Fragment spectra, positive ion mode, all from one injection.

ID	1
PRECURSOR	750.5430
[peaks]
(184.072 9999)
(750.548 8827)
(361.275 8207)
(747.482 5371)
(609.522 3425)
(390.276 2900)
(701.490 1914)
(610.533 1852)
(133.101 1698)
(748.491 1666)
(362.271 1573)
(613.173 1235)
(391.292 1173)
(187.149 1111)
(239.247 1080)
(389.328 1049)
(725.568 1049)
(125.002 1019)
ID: Ion formula probably C43H77NO7P+. Class: Glycerophospholipids. tR 550 s.

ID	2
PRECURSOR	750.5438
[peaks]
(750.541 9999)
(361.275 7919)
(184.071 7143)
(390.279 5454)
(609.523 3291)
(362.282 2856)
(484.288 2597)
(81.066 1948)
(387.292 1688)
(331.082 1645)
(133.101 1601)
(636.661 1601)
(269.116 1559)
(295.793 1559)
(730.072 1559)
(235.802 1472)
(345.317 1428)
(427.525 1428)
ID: Ion formula C43H77NO7P+; adduct and structure open. tR 543 s.

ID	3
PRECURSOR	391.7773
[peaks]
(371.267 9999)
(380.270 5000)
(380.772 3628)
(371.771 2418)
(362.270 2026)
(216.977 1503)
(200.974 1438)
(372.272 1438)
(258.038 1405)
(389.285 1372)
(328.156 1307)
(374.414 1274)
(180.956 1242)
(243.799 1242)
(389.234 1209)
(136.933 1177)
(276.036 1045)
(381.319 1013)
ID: Neutral losses: HF to 371.771. tR 559 s.

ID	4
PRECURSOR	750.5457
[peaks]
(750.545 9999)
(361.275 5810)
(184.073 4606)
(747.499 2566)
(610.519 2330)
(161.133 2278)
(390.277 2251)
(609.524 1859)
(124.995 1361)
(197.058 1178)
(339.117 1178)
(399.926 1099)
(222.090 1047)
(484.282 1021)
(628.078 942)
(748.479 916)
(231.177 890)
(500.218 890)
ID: Ion formula probably C43H77NO7P+. tR 558 s.

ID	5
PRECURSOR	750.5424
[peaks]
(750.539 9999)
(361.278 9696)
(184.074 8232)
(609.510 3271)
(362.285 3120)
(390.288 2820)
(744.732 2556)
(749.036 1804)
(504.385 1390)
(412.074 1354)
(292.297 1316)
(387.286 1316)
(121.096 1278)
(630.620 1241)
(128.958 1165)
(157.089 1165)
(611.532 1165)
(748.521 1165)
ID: Ion formula probably C43H77NO7P+. tR 545 s.

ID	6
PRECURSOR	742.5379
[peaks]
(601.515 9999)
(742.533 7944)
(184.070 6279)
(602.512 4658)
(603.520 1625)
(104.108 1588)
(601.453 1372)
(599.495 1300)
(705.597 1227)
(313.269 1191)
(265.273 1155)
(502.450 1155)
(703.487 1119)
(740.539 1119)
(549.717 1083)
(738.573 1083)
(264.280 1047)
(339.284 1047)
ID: Ion formula C41H77NO8P+; adduct and structure open. tR 542 s.

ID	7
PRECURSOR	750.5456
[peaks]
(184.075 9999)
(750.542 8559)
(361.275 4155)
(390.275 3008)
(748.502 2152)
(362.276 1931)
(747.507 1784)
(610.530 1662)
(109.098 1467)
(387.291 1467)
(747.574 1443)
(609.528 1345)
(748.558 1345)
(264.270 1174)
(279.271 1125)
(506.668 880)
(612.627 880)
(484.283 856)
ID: Ion formula probably C43H77NO7P+. Class: Glycerophospholipids. tR 555 s.

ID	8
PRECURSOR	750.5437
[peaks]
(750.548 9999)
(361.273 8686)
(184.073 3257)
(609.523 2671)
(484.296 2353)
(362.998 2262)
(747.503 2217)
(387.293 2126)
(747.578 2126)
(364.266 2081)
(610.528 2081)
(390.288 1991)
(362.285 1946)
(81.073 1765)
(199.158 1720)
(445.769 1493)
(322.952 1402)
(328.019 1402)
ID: Ion formula probably C43H77NO7P+. tR 540 s.

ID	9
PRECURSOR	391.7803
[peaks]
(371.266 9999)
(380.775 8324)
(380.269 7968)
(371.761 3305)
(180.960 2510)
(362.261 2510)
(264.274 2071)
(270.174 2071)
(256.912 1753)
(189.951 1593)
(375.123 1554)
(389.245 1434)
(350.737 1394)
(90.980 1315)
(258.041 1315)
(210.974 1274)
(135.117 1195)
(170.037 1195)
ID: No annotation. tR 520 s.

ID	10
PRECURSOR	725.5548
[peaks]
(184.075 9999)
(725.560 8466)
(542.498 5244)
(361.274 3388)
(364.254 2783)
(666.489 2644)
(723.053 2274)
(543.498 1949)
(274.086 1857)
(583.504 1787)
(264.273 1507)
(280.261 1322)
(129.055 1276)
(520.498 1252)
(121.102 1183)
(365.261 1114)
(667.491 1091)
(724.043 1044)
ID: A weak lead: SM 36:4;O2, C41H77N2O6P, [M+H]+. tR 530 s.

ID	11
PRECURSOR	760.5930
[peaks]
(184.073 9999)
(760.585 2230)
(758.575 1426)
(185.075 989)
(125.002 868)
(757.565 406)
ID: A weak lead: SM 36:3;O3, C41H79N2O7P, [M+NH4]+. tR 525 s.

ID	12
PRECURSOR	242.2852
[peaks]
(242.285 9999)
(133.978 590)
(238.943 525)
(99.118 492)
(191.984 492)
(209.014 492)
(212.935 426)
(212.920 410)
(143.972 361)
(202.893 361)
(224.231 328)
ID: Ion formula probably C16H36N+. tR 583 s.

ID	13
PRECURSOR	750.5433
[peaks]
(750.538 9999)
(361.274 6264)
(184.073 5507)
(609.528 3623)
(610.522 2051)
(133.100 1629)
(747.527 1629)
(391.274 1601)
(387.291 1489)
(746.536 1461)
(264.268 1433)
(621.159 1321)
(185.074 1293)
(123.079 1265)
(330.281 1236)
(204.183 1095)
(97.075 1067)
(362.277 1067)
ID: Ion formula probably C43H77NO7P+. Class: Glycerophospholipids. tR 541 s.

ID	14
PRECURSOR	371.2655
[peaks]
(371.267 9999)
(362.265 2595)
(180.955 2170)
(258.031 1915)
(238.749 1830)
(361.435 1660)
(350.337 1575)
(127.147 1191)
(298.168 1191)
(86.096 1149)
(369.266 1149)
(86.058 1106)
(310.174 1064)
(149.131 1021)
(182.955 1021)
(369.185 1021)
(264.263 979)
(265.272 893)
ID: Unknown. tR 548 s.

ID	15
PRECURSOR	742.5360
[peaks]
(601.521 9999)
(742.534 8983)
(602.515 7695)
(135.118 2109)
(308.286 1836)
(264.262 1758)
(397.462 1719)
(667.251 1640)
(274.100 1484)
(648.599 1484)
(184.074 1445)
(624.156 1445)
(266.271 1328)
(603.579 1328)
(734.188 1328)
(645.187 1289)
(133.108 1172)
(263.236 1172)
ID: Ion formula C41H77NO8P+; adduct and structure open. tR 533 s.

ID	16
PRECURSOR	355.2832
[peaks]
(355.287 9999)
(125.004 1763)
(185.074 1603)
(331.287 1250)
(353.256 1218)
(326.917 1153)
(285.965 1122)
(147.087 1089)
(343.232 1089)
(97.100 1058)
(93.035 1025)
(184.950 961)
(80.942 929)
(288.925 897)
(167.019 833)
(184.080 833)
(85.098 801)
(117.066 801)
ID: Ion formula C21H39O4+; adduct and structure open. A better scan would help confirm this. tR 518 s.

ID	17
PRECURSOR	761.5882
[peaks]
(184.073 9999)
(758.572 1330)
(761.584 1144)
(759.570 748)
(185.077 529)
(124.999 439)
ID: Probably PC 34:1, C42H82NO8P, as [M+H]+. What was isolated is the M+1 isotope of that ion. tR 578 s.

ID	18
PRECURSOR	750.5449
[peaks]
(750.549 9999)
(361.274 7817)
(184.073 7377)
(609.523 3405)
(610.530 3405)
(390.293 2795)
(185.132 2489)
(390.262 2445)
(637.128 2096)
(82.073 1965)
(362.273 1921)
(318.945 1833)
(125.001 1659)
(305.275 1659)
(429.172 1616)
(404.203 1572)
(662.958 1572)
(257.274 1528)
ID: Ion formula probably C43H77NO7P+. tR 537 s.

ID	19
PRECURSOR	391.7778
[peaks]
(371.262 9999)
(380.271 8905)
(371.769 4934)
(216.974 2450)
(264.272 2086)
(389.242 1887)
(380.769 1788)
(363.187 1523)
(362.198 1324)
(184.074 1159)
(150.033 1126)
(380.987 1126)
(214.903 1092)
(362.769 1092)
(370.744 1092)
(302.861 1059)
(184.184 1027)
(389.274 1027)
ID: Neutral losses: HF to 371.769. tR 556 s.

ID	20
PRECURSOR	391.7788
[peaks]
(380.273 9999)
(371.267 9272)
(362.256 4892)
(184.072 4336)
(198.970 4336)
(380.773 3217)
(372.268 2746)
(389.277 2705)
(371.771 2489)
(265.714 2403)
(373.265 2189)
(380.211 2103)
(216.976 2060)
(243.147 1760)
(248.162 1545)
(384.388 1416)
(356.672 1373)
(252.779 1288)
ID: Neutral losses: HF to 371.771. tR 552 s.

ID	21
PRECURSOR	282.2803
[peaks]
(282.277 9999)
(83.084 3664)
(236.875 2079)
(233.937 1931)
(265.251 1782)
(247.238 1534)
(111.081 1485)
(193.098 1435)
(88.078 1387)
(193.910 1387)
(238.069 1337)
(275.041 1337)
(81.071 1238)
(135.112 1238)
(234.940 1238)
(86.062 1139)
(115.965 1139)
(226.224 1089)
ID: Ion formula probably C18H36NO+. tR 560 s.

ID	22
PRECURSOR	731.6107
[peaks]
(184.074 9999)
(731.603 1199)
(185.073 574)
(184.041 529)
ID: Ion formula probably C41H84N2O6P+. Class: Sphingolipids. A better scan would help confirm this. tR 582 s.

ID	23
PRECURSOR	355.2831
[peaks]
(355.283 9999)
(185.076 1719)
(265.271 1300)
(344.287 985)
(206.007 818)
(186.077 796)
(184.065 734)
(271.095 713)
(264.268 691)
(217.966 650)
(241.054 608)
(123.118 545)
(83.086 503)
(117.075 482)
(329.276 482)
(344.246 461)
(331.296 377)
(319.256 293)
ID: Ion formula C21H39O4+; adduct and structure open. A better scan would help confirm this. tR 529 s.

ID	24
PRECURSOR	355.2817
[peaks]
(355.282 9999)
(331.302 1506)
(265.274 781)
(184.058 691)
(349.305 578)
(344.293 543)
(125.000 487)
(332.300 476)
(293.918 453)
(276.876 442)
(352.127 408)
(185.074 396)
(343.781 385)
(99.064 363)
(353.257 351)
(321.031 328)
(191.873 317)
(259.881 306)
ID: Ion formula probably C21H39O4+. A better scan would help confirm this. tR 531 s.

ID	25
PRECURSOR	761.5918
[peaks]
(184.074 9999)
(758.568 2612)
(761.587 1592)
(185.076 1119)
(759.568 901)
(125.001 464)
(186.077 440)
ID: Ion formula probably C42H83NO8P+. What was isolated is the M+1 isotope of that ion. tR 584 s.

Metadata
Acquired on: maXis
This injection: run type: blank
Data set: CalTech murine model autism study
Tags: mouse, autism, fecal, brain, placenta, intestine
